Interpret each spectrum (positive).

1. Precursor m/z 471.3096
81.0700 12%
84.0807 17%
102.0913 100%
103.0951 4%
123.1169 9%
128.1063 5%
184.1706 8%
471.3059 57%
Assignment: Ion formula probably C24H43N2O7+. Retention 697 s.
Fragment ions: m/z 471.3059 precursor | m/z 184.1706 C11H22NO+ | m/z 128.1063 C7H14NO+ | m/z 123.1169 C9H15+ | m/z 102.0913 C5H12NO+ | m/z 84.0807 C5H10N+ | m/z 81.0700 C6H9+

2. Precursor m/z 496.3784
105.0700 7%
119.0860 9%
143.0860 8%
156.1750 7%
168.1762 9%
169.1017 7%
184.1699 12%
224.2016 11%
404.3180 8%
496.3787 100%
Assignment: Ion formula probably C32H50NO3+. This scan alone may not settle the call. Retention 920 s.
Fragment ions: m/z 496.3787 precursor | m/z 404.3180 C25H42NO3+ (C7H8 lost) | m/z 224.2016 C14H26NO+ | m/z 184.1699 C11H22NO+ | m/z 169.1017 C13H13+ | m/z 156.1750 C10H22N+ | m/z 143.0860 C11H11+ | m/z 119.0860 C9H11+ | m/z 105.0700 C8H9+

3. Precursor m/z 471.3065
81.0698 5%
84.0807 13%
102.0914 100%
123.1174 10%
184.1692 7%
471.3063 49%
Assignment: Ion formula probably C24H43N2O7+. Retention 692 s.
Fragment ions: m/z 471.3063 precursor | m/z 184.1692 C11H22NO+ | m/z 123.1174 C9H15+ | m/z 102.0914 C5H12NO+ | m/z 84.0807 C5H10N+ | m/z 81.0698 C6H9+

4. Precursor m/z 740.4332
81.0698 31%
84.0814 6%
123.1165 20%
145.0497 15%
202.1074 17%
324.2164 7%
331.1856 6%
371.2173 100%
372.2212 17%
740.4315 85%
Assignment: By mass alone: 123.1165 C9H15+, 84.0814 C5H10N+, 81.0698 C6H9+. Retention 895 s.

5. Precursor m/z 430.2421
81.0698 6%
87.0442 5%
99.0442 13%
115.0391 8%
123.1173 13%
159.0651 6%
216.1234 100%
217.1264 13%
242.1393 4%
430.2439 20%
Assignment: [M+H]+ of C21H35NO8, probably COC(=O)CCC(=O)OCCN1C(C)(C)CC(OC(=O)CCC(=O)OC)CC1(C)C. Class: Carboxylic acids and derivatives. Retention 526 s.
Fragment ions: m/z 430.2439 precursor | m/z 242.1393 C12H20NO4+ | m/z 216.1234 C10H18NO4+ | m/z 159.0651 C7H11O4+ from *CCOC(=O)CCC(=O)OC | m/z 123.1173 C9H15+ | m/z 115.0391 C5H7O3+ from *C(=O)CCC(=O)OC | m/z 99.0442 C5H7O2+ | m/z 87.0442 C4H7O2+ from *CCC(=O)OC | m/z 81.0698 C6H9+
Candidates for C21H35NO8 [M+H]+, with the chance of each: COC(=O)CCC(=O)OCCN1C(C)(C)CC(OC(=O)CCC(=O)OC)CC1(C)C (78%) | something else (22%)

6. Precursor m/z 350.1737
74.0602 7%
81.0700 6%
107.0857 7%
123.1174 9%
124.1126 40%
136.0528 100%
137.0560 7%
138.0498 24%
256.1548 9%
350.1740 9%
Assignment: By mass alone: 124.1126 C8H14N+, 123.1174 C9H15+, 107.0857 C8H11+, 81.0700 C6H9+, 74.0602 C3H8NO+. Candidate ion formulas, none certain: C14H28N3O5S+ 0.08. Retention 918 s.

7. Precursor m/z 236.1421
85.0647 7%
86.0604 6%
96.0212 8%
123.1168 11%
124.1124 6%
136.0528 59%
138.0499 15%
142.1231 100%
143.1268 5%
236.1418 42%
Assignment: By mass alone: 142.1231 C8H16NO+, 86.0604 C4H8NO+. Retention 641 s.

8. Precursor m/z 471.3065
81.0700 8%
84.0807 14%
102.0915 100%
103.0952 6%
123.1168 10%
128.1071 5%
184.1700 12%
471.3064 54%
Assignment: Ion formula probably C24H43N2O7+. Retention 695 s.
Fragment ions: m/z 471.3064 precursor | m/z 184.1700 C11H22NO+ | m/z 128.1071 C7H14NO+ | m/z 123.1168 C9H15+ | m/z 102.0915 C5H12NO+ | m/z 84.0807 C5H10N+ | m/z 81.0700 C6H9+

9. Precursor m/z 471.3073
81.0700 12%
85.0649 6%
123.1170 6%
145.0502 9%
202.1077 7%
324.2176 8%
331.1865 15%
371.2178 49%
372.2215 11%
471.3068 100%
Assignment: By mass alone: 123.1170 C9H15+, 85.0649 C5H9O+, 81.0700 C6H9+. Candidate ion formulas, none certain: C24H43N2O7+ 0.39. Retention 676 s.

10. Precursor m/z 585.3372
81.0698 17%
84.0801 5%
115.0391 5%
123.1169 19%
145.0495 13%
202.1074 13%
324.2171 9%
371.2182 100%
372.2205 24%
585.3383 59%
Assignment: By mass alone: 123.1169 C9H15+, 115.0391 C5H7O3+, 81.0698 C6H9+. Retention 753 s.

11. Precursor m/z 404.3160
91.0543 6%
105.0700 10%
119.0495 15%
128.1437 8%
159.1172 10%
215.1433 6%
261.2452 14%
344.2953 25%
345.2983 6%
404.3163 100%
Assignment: C25H42NO3+; most likely C25H41NO3 as [M+H]+. No structure assigned. Retention 767 s.
Fragment ions: m/z 404.3163 precursor | m/z 344.2953 C23H38NO+ (C2H4O2 lost) | m/z 261.2452 C18H31N+• | m/z 215.1433 C15H19O+ | m/z 159.1172 C12H15+ | m/z 128.1437 C8H18N+ | m/z 119.0495 C8H7O+ | m/z 105.0700 C8H9+ | m/z 91.0543 C7H7+

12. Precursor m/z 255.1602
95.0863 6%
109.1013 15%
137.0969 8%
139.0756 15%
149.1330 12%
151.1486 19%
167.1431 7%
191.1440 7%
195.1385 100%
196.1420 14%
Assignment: C14H23O4+; most likely C14H22O4 as [M+H]+. No structure assigned. Retention 735 s.
Fragment ions: m/z 195.1385 C12H19O2+ (C2H4O2 lost) | m/z 191.1440 C13H19O+ (CH2O2 + H2O lost) | m/z 167.1431 C11H19O+ (C3H4O3 lost) | m/z 151.1486 C11H19+ | m/z 149.1330 C11H17+ | m/z 139.0756 C8H11O2+ | m/z 137.0969 C9H13O+ | m/z 109.1013 C8H13+ | m/z 95.0863 C7H11+

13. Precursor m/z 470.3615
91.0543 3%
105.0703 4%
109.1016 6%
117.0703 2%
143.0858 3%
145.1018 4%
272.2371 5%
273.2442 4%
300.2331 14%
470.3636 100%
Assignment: The ion is C30H48NO3+. This scan alone may not settle the call. Retention 789 s.
Fragment ions: m/z 470.3636 precursor | m/z 300.2331 C20H30NO+ | m/z 273.2442 C16H33O3+ | m/z 272.2371 C19H30N+ | m/z 145.1018 C11H13+ | m/z 143.0858 C11H11+ | m/z 117.0703 C9H9+ | m/z 109.1016 C8H13+ | m/z 105.0703 C8H9+ | m/z 91.0543 C7H7+

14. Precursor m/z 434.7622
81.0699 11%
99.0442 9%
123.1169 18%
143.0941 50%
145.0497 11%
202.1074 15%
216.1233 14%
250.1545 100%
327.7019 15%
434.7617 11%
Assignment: By mass alone: 123.1169 C9H15+, 99.0442 C5H7O2+, 81.0699 C6H9+. Retention 701 s.

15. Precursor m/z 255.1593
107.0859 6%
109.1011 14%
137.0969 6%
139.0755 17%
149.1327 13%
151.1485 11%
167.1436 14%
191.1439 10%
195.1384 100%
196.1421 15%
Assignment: C14H23O4+; most likely C14H22O4 as [M+H]+. No structure assigned. Retention 731 s.
Fragment ions: m/z 195.1384 C12H19O2+ (C2H4O2 lost) | m/z 191.1439 C13H19O+ (CH2O2 + H2O lost) | m/z 167.1436 C11H19O+ (C3H4O3 lost) | m/z 151.1485 C11H19+ | m/z 149.1327 C11H17+ | m/z 139.0755 C8H11O2+ | m/z 137.0969 C9H13O+ | m/z 109.1011 C8H13+ | m/z 107.0859 C8H11+

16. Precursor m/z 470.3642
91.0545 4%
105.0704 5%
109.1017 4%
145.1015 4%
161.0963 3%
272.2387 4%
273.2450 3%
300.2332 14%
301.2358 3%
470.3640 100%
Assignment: The ion is C30H48NO3+. This scan alone may not settle the call. Retention 788 s.
Fragment ions: m/z 470.3640 precursor | m/z 300.2332 C20H30NO+ | m/z 273.2450 C19H31N+• | m/z 272.2387 C19H30N+ | m/z 161.0963 C11H13O+ | m/z 145.1015 C11H13+ | m/z 109.1017 C8H13+ | m/z 105.0704 C8H9+ | m/z 91.0545 C7H7+

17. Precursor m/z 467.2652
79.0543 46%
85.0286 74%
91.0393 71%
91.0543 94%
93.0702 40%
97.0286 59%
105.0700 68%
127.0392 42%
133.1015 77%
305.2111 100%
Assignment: Probably MGMG 16:4, C25H40O9, as [M+H-H2O]+. Retention 807 s.
Fragment ions: m/z 305.2111 C19H29O3+ | m/z 133.1015 C10H13+ | m/z 127.0392 C6H7O3+ | m/z 105.0700 C8H9+ | m/z 97.0286 C5H5O2+ | m/z 93.0702 C7H9+ | m/z 91.0543 C7H7+ | m/z 91.0393 C3H7O3+ | m/z 85.0286 C4H5O2+ | m/z 79.0543 C6H7+

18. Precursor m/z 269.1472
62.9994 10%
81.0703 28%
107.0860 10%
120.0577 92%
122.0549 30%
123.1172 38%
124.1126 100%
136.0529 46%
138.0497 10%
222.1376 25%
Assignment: By mass alone: 124.1126 C8H14N+, 81.0703 C6H9+. Retention 841 s.

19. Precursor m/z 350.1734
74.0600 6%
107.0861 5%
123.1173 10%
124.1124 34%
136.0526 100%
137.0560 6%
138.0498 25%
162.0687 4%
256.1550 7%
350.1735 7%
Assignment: By mass alone: 124.1124 C8H14N+, 123.1173 C9H15+, 74.0600 C3H8NO+. Candidate ion formulas, none certain: C15H29NO6P+ 0.16. Retention 919 s.

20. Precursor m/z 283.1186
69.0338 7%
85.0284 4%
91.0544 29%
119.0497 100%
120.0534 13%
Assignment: By mass alone: 91.0544 C7H7+, 69.0338 C4H5O+. Possible markers: 91.0544 (benzyl or tropylium). Candidate ion formulas, none certain: C14H19O6+ 0.48; C15H15N4O2+ 0.10. Retention 761 s.

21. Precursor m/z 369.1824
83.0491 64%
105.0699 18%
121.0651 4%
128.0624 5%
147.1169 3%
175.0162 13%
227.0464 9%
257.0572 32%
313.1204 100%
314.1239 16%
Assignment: Ion formula probably C21H25N2O4+. Retention 899 s.

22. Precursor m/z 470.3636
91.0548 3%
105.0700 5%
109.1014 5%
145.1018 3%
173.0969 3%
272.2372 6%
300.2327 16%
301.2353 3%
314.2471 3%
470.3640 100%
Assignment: The ion is C30H48NO3+. This scan alone may not settle the call. Retention 800 s.
Fragment ions: m/z 470.3640 precursor | m/z 314.2471 C21H32NO+ | m/z 300.2327 C20H30NO+ | m/z 272.2372 C19H30N+ | m/z 173.0969 C12H13O+ | m/z 145.1018 C11H13+ | m/z 109.1014 C8H13+ | m/z 105.0700 C8H9+ | m/z 91.0548 C7H7+

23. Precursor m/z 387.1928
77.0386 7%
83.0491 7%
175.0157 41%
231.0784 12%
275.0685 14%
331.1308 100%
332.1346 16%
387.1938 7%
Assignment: Ion formula probably C21H27N2O5+. This scan alone may not settle the call. Retention 829 s.
Fragment ions: m/z 387.1938 precursor | m/z 331.1308 C17H19N2O5+ (C4H8 lost) | m/z 83.0491 C5H7O+ | m/z 77.0386 C6H5+

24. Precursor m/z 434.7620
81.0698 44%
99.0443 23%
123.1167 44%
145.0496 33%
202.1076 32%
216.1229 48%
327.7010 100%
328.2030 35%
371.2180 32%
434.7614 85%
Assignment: By mass alone: 123.1167 C9H15+, 99.0443 C5H7O2+, 81.0698 C6H9+. Retention 696 s.

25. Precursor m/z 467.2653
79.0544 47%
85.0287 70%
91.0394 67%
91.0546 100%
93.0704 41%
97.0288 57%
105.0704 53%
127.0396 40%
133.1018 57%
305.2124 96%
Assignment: Probably MGMG 16:4, C25H40O9, as [M+H-H2O]+. Retention 803 s.
Fragment ions: m/z 305.2124 C19H29O3+ | m/z 133.1018 C10H13+ | m/z 127.0396 C6H7O3+ | m/z 105.0704 C8H9+ | m/z 97.0288 C5H5O2+ | m/z 93.0704 C7H9+ | m/z 91.0546 C7H7+ | m/z 91.0394 C3H7O3+ | m/z 85.0287 C4H5O2+ | m/z 79.0544 C6H7+

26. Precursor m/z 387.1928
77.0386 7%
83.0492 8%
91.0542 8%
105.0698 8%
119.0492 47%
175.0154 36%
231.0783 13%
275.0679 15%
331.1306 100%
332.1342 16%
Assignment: Ion formula probably C21H27N2O5+. This scan alone may not settle the call. Retention 826 s.
Fragment ions: m/z 331.1306 C17H19N2O5+ (C4H8 lost) | m/z 275.0679 C13H11N2O5+ | m/z 119.0492 C8H7O+ | m/z 105.0698 C8H9+ | m/z 91.0542 C7H7+ | m/z 83.0492 C5H7O+ | m/z 77.0386 C6H5+

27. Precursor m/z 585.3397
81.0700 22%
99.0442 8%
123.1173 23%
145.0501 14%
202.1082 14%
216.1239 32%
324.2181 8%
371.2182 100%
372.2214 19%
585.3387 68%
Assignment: By mass alone: 123.1173 C9H15+, 99.0442 C5H7O2+, 81.0700 C6H9+. Candidate ion formulas, none certain: C29H49N2O10+ 0.14. Retention 755 s.

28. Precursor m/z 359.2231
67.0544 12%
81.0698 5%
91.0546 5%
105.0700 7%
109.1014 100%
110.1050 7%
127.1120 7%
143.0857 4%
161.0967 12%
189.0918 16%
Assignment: C22H31O4+; most likely C22H30O4 as [M+H]+. No structure assigned. Retention 786 s.
Fragment ions: m/z 189.0918 C12H13O2+ | m/z 161.0967 C11H13O+ | m/z 127.1120 C8H15O+ | m/z 109.1014 C8H13+ | m/z 105.0700 C8H9+ | m/z 91.0546 C7H7+ | m/z 81.0698 C6H9+ | m/z 67.0544 C5H7+

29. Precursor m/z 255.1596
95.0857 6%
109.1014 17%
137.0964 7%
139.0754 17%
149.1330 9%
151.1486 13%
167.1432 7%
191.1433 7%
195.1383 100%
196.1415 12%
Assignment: C14H23O4+; most likely C14H22O4 as [M+H]+. No structure assigned. Retention 732 s.
Fragment ions: m/z 195.1383 C12H19O2+ (C2H4O2 lost) | m/z 191.1433 C13H19O+ (CH2O2 + H2O lost) | m/z 167.1432 C11H19O+ (C3H4O3 lost) | m/z 151.1486 C11H19+ | m/z 149.1330 C11H17+ | m/z 139.0754 C8H11O2+ | m/z 137.0964 C9H13O+ | m/z 109.1014 C8H13+ | m/z 95.0857 C7H11+

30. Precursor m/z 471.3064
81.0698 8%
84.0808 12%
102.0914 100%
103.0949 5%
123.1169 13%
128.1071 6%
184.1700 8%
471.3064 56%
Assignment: Ion formula probably C24H43N2O7+. Retention 693 s.
Fragment ions: m/z 471.3064 precursor | m/z 184.1700 C11H22NO+ | m/z 128.1071 C7H14NO+ | m/z 123.1169 C9H15+ | m/z 102.0914 C5H12NO+ | m/z 84.0808 C5H10N+ | m/z 81.0698 C6H9+

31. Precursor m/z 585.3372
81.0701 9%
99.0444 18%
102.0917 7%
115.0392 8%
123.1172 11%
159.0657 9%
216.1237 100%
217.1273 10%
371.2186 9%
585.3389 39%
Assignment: Ion formula probably C29H49N2O10+. Retention 759 s.
Fragment ions: m/z 585.3389 precursor | m/z 371.2186 C18H31N2O6+ | m/z 216.1237 C10H18NO4+ | m/z 159.0657 C7H11O4+ | m/z 123.1172 C9H15+ | m/z 115.0392 C5H7O3+ | m/z 102.0917 C5H12NO+ | m/z 99.0444 C5H7O2+ | m/z 81.0701 C6H9+

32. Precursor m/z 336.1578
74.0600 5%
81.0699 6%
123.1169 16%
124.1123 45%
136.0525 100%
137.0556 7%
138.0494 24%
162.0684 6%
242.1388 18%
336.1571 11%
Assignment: Ion formula probably C15H27ClNO5+. Retention 807 s.
Fragment ions: m/z 336.1571 precursor | m/z 242.1388 C12H20NO4+ (C3H7ClO lost) | m/z 162.0684 C7H13ClNO+ | m/z 136.0525 C5H11ClNO+ | m/z 124.1123 C8H14N+ | m/z 123.1169 C9H15+ | m/z 81.0699 C6H9+ | m/z 74.0600 C3H8NO+
Candidates for C15H26ClNO5 [M+H]+, with the chance of each: CC1(C)CC(OC(=O)CCC(=O)O)CC(C)(C)N1OCCCl (in silico) (15%) | something else (85%)

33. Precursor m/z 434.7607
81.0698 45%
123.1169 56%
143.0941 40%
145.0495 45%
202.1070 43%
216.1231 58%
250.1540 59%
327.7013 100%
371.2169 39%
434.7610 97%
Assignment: By mass alone: 123.1169 C9H15+, 81.0698 C6H9+. Retention 698 s.

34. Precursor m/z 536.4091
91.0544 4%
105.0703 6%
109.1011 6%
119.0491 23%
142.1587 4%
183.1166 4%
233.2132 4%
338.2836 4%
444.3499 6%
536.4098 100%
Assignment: Ion formula probably C35H54NO3+. Retention 908 s.
Fragment ions: m/z 536.4098 precursor | m/z 444.3499 C28H46NO3+ (C7H8 lost) | m/z 338.2836 C24H36N+ | m/z 233.2132 C16H27N+• | m/z 183.1166 C14H15+ | m/z 142.1587 C9H20N+ | m/z 119.0491 C8H7O+ | m/z 109.1011 C8H13+ | m/z 105.0703 C8H9+ | m/z 91.0544 C7H7+

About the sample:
Organism or sample type: Pseudo-nitzschia multistriata
Acquired on: Bruker Daltonics maXis series
Preparation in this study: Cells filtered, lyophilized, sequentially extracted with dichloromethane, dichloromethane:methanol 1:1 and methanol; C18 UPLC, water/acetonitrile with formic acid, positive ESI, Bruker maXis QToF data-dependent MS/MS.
Sample metadata: material: cell pellet endo-metabolites; medium: artificial sea water
Data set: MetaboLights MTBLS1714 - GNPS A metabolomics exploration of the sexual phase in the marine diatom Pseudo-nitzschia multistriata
